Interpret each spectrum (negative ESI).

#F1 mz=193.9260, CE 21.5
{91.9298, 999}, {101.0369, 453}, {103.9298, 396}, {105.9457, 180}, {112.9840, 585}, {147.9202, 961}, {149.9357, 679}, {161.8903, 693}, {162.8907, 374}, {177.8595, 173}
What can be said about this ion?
Likely inorganic or metal-containing ion. The spectrum may be mixed. Retention 2201 s.

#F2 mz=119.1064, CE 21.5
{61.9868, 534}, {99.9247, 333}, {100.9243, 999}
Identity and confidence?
Likely inorganic or metal-containing ion. A better scan would help confirm this. The spectrum may be mixed. Retention 2201 s.

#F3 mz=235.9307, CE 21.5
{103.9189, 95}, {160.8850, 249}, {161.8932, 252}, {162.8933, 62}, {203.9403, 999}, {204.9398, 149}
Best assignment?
Likely inorganic or metal-containing ion. The spectrum may be mixed. Retention 2201 s.

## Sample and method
Organism or sample type: Solanum lycopersicum
Acquired on: Thermo Q Exactive Plus Orbitrap
Preparation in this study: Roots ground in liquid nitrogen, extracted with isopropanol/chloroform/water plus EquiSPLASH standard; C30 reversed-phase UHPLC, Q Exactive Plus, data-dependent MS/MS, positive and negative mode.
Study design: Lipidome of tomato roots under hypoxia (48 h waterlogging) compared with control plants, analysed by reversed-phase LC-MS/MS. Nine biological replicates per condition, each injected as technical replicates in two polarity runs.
Treatment: control (no waterlogging)
Strain: Moneymaker
Method: C30 reversed phase, negative mode
Material: roots
Extract: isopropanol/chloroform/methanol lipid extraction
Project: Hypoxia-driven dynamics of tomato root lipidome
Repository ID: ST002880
